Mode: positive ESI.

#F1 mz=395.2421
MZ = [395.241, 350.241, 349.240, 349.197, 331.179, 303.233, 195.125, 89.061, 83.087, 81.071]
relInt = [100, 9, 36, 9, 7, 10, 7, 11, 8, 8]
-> Ion formula probably C20H36NaO6+. This scan alone may not settle the call. Retention time: 6.9 min.

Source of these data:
Source given for the study: drinking fountain
Instrument: Q Exactive
Preparation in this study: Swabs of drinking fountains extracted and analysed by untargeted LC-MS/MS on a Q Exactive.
Setting: public drinking fountain
Material: drinking fountain swab
Data set: Wide MS Course Human Habitat Group 5
Tags: Metabolomics, Meta-metabolimcs
Repository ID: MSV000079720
